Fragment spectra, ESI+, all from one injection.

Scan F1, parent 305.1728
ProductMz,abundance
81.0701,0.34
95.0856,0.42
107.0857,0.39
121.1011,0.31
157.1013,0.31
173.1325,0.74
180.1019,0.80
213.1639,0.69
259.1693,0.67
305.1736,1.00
Best ion formula, uncertain: C18H25O4+. Eluted at 216 s.
Peaks: 305.1736 C18H25O4+ precursor | 259.1693 C17H23O2+ | 213.1639 C16H21+ | 173.1325 C13H17+ | 157.1013 C12H13+ | 107.0857 C8H11+ | 95.0856 C7H11+ | 81.0701 C6H9+

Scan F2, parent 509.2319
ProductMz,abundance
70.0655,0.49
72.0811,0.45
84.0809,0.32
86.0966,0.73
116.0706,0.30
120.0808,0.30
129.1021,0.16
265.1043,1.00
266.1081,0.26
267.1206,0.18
Small ions: 120.0808 C8H10N+, 116.0706 C5H10NO2+, 86.0966 C5H12N+, 84.0809 C5H10N+, 72.0811 C4H10N+, 70.0655 C4H8N+. Commonly read as 120.0808 (phenylalanine immonium), 84.0809 (lysine or pipecolate immonium), 70.0655 (proline immonium), though other structures fit. Eluted at 139 s.

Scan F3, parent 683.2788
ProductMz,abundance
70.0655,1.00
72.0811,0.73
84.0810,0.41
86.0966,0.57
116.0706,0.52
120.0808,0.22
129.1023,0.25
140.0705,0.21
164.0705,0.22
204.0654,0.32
Small ions: 120.0808 C8H10N+, 116.0706 C5H10NO2+, 86.0966 C5H12N+, 84.0810 C5H10N+, 72.0811 C4H10N+, 70.0655 C4H8N+. Commonly read as 120.0808 (phenylalanine immonium), 86.0966 (leucine or isoleucine immonium), 84.0810 (lysine or pipecolate immonium), though other structures fit. Eluted at 146 s.

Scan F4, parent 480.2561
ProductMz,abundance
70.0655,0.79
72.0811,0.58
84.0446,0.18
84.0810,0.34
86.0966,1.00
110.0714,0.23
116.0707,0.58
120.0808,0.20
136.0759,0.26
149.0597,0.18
Best ion formula, uncertain: C21H34N7O6+. The call may need more than this one scan. Eluted at 121 s.
Ranked candidates for C21H33N7O6 [M+H]+: CC(NC(=O)C(N)CCCNC(=N)N)C(=O)NC(CO)C(=O)NC(Cc1ccccc1)C(=O)O (in silico): 10% | other: 90%
Peaks: 149.0597 C9H9O2+ | 136.0759 C8H10NO+ | 120.0808 C8H10N+ | 116.0707 C5H10NO2+ | 110.0714 C5H8N3+ | 86.0966 C5H12N+ | 84.0810 C5H10N+ | 84.0446 C4H6NO+ | 72.0811 C4H10N+ | 70.0655 C4H8N+

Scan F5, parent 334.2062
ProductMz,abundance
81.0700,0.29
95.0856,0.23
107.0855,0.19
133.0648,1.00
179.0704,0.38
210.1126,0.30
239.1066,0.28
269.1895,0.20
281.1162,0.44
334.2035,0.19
Small ions: 107.0855 C8H11+, 95.0856 C7H11+, 81.0700 C6H9+. Eluted at 172 s.

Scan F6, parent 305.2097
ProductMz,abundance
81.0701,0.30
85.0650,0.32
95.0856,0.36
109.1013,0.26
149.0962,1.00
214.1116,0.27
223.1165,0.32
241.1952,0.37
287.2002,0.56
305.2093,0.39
Best ion formula, uncertain: C19H29O3+. Eluted at 251 s.
Peaks: 305.2093 C19H29O3+ precursor | 287.2002 C19H27O2+ | 241.1952 C18H25+ | 149.0962 C10H13O+ | 109.1013 C8H13+ | 95.0856 C7H11+ | 85.0650 C5H9O+ | 81.0701 C6H9+

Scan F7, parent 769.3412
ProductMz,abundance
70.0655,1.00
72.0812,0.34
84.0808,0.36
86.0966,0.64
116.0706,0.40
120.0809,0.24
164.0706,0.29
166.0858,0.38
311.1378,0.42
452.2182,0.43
Small ions: 120.0809 C8H10N+, 116.0706 C5H10NO2+, 86.0966 C5H12N+, 84.0808 C5H10N+, 72.0812 C4H10N+, 70.0655 C4H8N+. Commonly read as 120.0809 (phenylalanine immonium), 86.0966 (leucine or isoleucine immonium), 84.0808 (lysine or pipecolate immonium), though other structures fit. Eluted at 153 s.

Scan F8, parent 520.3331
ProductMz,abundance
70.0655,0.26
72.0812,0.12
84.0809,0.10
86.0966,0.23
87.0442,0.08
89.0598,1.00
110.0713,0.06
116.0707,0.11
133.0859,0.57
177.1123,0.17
Best ion formula, uncertain: C22H50NO12+. Likely class: Organooxygen compounds. Eluted at 142 s.
Peaks: 177.1123 C8H17O4+ | 89.0598 C4H9O2+ | 87.0442 C4H7O2+

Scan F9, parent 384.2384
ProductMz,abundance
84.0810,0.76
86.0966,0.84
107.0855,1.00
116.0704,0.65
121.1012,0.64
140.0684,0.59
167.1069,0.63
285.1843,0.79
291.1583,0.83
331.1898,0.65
Best ion formula, uncertain: C20H34NO6+. Eluted at 180 s.
Peaks: 331.1898 C20H27O4+ | 291.1583 C17H23O4+ | 285.1843 C19H25O2+ | 167.1069 C10H15O2+ | 116.0704 C5H10NO2+ | 107.0855 C8H11+ | 86.0966 C5H12N+ | 84.0810 C5H10N+

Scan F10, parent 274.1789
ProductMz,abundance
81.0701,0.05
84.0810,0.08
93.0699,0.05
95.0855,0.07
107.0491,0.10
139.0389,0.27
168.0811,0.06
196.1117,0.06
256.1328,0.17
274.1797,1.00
Small ions: 95.0855 C7H11+, 93.0699 C7H9+, 84.0810 C5H10N+, 81.0701 C6H9+. Commonly read as 84.0810 (lysine or pipecolate immonium), though other structures fit. Eluted at 157 s.

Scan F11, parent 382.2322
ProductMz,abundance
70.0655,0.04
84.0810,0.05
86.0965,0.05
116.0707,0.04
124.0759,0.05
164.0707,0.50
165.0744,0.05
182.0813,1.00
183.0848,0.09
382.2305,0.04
Formula candidates: C19H32N3O5+ 0.17. Small ions: 86.0965 C5H12N+. Eluted at 160 s.

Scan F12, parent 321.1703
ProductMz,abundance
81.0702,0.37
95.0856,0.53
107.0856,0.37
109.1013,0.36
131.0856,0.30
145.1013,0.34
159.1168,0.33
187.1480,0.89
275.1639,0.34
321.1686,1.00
Formula candidates: C19H21N4O+ 0.22. Losses from the precursor: CH2O2 to 275.1639, C6H10O5 to 159.1168. Small ions: 159.1168 C12H15+, 145.1013 C11H13+, 131.0856 C10H11+, 109.1013 C8H13+, 107.0856 C8H11+, 95.0856 C7H11+, 81.0702 C6H9+. Eluted at 207 s.

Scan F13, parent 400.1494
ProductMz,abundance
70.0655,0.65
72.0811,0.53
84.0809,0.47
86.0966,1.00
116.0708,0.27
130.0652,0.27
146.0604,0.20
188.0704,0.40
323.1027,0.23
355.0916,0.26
Formula candidates: C20H22N3O6+ 0.36. Losses from the precursor: C2H7N to 355.0916. Small ions: 130.0652 C9H8N+, 116.0708 C5H10NO2+, 86.0966 C5H12N+, 84.0809 C5H10N+, 72.0811 C4H10N+, 70.0655 C4H8N+. Commonly read as 130.0652 (indole methylene), 86.0966 (leucine or isoleucine immonium), 84.0809 (lysine or pipecolate immonium), though other structures fit. Eluted at 155 s.

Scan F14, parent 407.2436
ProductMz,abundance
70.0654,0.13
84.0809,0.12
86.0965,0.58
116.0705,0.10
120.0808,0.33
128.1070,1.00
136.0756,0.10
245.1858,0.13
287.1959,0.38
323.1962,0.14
Small ions: 120.0808 C8H10N+, 116.0705 C5H10NO2+, 86.0965 C5H12N+, 84.0809 C5H10N+, 70.0654 C4H8N+. Commonly read as 120.0808 (phenylalanine immonium), 86.0965 (leucine or isoleucine immonium), though other structures fit. Eluted at 157 s.

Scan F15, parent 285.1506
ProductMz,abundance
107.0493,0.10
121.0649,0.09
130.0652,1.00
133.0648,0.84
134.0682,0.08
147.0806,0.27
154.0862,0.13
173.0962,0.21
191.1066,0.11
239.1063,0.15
Ion C18H21O3+, likely [M+H]+ of C18H20O3; structure open. Eluted at 163 s.
Ranked candidates for C18H20O3 [M+H]+: CC1c2cc(CCCO)ccc2OC1c1ccc(O)cc1: 10% | CC(O)Cc1ccc2c(c1)C(C)C(c1ccc(O)cc1)O2: 4% | other: 86%
Peaks: 239.1063 C16H15O2+ | 191.1066 C12H15O2+ | 173.0962 C12H13O+ | 147.0806 C10H11O+ | 133.0648 C9H9O+ | 121.0649 C8H9O+ | 107.0493 C7H7O+

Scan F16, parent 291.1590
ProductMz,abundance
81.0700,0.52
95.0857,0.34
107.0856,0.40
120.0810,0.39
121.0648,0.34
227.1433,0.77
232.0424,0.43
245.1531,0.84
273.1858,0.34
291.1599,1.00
Losses from the precursor: CH2O2 to 245.1531, CH2O2 + H2O to 227.1433. Small ions: 120.0810 C8H10N+, 107.0856 C8H11+, 95.0857 C7H11+, 81.0700 C6H9+. Commonly read as 120.0810 (phenylalanine immonium), though other structures fit. Eluted at 166 s.

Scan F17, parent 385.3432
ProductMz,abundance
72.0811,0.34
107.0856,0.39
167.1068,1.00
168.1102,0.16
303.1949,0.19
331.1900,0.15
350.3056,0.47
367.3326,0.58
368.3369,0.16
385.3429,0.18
Best ion formula, uncertain: C22H45N2O3+. This ion alone may not settle the call. Eluted at 255 s.
Peaks: 385.3429 C22H45N2O3+ precursor | 367.3326 C22H43N2O2+ | 350.3056 C22H40NO2+ | 167.1068 C10H15O2+ | 107.0856 C8H11+ | 72.0811 C4H10N+

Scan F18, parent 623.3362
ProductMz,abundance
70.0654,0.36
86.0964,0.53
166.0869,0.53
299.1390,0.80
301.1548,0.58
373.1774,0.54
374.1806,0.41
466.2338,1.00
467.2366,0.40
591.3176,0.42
Small ions: 86.0964 C5H12N+, 70.0654 C4H8N+. Commonly read as 86.0964 (leucine or isoleucine immonium), 70.0654 (proline immonium), though other structures fit. Eluted at 202 s.

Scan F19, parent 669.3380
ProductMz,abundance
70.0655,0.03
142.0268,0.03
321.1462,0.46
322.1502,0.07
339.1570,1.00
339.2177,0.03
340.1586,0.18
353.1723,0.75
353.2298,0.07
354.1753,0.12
Ion C39H50NaO8+, likely [M+Na]+ of C39H50O8; structure open. Eluted at 242 s.
Peaks: 353.2298 C18H34NaO5+ | 353.1723 C20H26NaO4+ | 321.1462 C19H22NaO3+

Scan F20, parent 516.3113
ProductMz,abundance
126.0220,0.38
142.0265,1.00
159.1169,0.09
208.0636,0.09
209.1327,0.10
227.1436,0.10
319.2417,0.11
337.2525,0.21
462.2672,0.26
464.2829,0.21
Small ions: 159.1169 C12H15+. Eluted at 211 s.

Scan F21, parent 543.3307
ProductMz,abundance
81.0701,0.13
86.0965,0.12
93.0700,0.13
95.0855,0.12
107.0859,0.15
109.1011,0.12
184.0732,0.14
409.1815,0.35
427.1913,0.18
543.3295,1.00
Small ions: 109.1011 C8H13+, 107.0859 C8H11+, 95.0855 C7H11+, 93.0700 C7H9+, 86.0965 C5H12N+, 81.0701 C6H9+. Eluted at 221 s.

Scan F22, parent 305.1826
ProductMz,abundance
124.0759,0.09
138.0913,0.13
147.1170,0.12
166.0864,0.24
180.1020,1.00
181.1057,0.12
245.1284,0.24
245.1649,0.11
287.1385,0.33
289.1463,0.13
Small ions: 147.1170 C11H15+. Eluted at 171 s.

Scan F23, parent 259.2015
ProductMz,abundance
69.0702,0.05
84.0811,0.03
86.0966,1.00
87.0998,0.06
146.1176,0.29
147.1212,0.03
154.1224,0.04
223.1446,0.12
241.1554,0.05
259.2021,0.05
Tentatively Leu-leu-ome, COC(=O)C(CC(C)C)NC(=O)C(N)CC(C)C or a related isomer (C13H26N2O3, [M+H]+). Eluted at 155 s.
Ranked candidates for C13H26N2O3 [M+H]+: Leu-leu-ome, COC(=O)C(CC(C)C)NC(=O)C(N)CC(C)C: 51% | other: 49%
Peaks: 259.2021 C13H27N2O3+ precursor | 154.1224 C9H16NO+ | 146.1176 C7H16NO2+ | 86.0966 C5H12N+ | 69.0702 C5H9+

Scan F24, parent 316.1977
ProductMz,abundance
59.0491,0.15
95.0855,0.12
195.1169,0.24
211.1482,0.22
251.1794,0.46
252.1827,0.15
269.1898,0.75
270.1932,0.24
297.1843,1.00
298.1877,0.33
Best ion formula, uncertain: C20H27O3+. The selected precursor is its M+1 isotope peak. Eluted at 239 s.

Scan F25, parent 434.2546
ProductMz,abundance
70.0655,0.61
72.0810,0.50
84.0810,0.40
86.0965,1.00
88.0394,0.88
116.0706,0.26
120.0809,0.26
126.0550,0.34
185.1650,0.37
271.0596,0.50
Best ion formula, uncertain: C21H40NO6S+. The call may need more than this one scan. Eluted at 155 s.
Peaks: 126.0550 C6H8NO2+ | 120.0809 C8H10N+ | 116.0706 C5H10NO2+ | 88.0394 C3H6NO2+ | 86.0965 C5H12N+ | 84.0810 C5H10N+ | 72.0810 C4H10N+ | 70.0655 C4H8N+

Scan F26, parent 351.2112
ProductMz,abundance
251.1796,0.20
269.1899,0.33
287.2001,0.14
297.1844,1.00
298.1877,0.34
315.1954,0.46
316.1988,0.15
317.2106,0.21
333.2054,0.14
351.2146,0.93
Unknown. Eluted at 236 s.

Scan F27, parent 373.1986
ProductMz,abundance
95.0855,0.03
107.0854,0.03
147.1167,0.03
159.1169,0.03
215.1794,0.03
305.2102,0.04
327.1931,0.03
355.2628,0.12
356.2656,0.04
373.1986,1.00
Best ion formula, uncertain: C20H30NaO5+. Eluted at 269 s.
Peaks: 373.1986 C20H30NaO5+ precursor | 327.1931 C19H28NaO3+ | 215.1794 C16H23+ | 159.1169 C12H15+ | 147.1167 C11H15+ | 107.0854 C8H11+ | 95.0855 C7H11+

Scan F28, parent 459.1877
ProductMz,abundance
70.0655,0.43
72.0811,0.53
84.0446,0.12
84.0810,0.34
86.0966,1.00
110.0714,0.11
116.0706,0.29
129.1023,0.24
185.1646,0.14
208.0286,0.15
Formula candidates: C22H27N4O7+ 0.13. Small ions: 116.0706 C5H10NO2+, 86.0966 C5H12N+, 84.0810 C5H10N+, 84.0446 C4H6NO+, 72.0811 C4H10N+, 70.0655 C4H8N+. Commonly read as 86.0966 (leucine or isoleucine immonium), 84.0810 (lysine or pipecolate immonium), 70.0655 (proline immonium), though other structures fit. Eluted at 121 s.

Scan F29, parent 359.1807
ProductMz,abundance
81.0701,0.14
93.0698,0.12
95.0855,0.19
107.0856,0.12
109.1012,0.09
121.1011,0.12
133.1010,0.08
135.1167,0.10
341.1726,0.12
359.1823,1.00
Best ion formula, uncertain: C19H28NaO5+. Eluted at 260 s.
Peaks: 359.1823 C19H28NaO5+ precursor | 341.1726 C19H26NaO4+ | 135.1167 C10H15+ | 109.1012 C8H13+ | 107.0856 C8H11+ | 95.0855 C7H11+ | 93.0698 C7H9+ | 81.0701 C6H9+

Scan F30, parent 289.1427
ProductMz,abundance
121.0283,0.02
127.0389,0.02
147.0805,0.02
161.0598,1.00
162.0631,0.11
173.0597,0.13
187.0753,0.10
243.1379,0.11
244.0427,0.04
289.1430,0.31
[M+H]+ of C17H20O4; best candidate, uncertain: CC1(C(=O)O)CCCC2(C)c3ccc(O)cc3C(=O)CC12. Eluted at 226 s.
Ranked candidates for C17H20O4 [M+H]+: CC1(C(=O)O)CCCC2(C)c3ccc(O)cc3C(=O)CC12: 66% | CC1(C(=O)O)CCCC2(C)c3cc(O)ccc3C(=O)CC12 (in silico): 3% | other: 31%
Peaks: 289.1430 C17H21O4+ precursor | 243.1379 C16H19O2+ | 187.0753 C12H11O2+ | 173.0597 C11H9O2+ | 161.0598 C10H9O2+

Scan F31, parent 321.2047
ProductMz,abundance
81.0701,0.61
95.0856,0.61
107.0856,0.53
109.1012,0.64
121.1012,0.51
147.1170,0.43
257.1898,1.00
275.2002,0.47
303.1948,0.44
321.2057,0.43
Best ion formula, uncertain: C17H30NaO4+. Eluted at 219 s.
Peaks: 321.2057 C17H30NaO4+ precursor | 303.1948 C17H28NaO3+ | 147.1170 C11H15+ | 109.1012 C8H13+ | 107.0856 C8H11+ | 95.0856 C7H11+ | 81.0701 C6H9+

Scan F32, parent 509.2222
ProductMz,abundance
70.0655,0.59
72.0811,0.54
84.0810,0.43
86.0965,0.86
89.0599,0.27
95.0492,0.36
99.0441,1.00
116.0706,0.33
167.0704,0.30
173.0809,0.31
Small ions: 116.0706 C5H10NO2+, 89.0599 C4H9O2+, 86.0965 C5H12N+, 84.0810 C5H10N+, 72.0811 C4H10N+, 70.0655 C4H8N+. Commonly read as 89.0599 (polyethylene glycol unit), 86.0965 (leucine or isoleucine immonium), 84.0810 (lysine or pipecolate immonium), though other structures fit. Eluted at 120 s.

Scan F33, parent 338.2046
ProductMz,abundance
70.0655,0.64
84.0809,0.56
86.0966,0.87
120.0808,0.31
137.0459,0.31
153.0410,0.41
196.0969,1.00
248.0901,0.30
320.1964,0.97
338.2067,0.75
Ion C15H29N3NaO4+, likely [M+Na]+ of C15H29N3O4; structure open. A better scan would help confirm this. Eluted at 140 s.
Peaks: 338.2067 C15H29N3NaO4+ precursor | 320.1964 C15H27N3NaO3+ | 196.0969 C10H14NO3+ | 120.0808 C8H10N+ | 86.0966 C5H12N+ | 84.0809 C5H10N+ | 70.0655 C4H8N+

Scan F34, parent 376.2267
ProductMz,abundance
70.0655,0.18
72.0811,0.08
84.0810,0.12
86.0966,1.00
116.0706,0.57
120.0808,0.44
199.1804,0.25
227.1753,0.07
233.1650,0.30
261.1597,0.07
Formula candidates: C17H34N3O4S+ 0.15. Small ions: 120.0808 C8H10N+, 116.0706 C5H10NO2+, 86.0966 C5H12N+, 84.0810 C5H10N+, 72.0811 C4H10N+, 70.0655 C4H8N+. Commonly read as 120.0808 (phenylalanine immonium), 86.0966 (leucine or isoleucine immonium), 70.0655 (proline immonium), though other structures fit. Eluted at 131 s.

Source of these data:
Sample origin: Mus musculus
Mass spectrometer: Q Exactive
Study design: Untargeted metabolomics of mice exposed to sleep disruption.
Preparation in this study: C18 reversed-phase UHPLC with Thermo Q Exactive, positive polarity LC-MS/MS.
Strain: C57BL/6N
Method: C18 reversed-phase UHPLC, positive mode, Q Exactive
Treatment: sleep disruption (group not specified)
Study: ONR MouseStudy
Tags: Sleep disruption
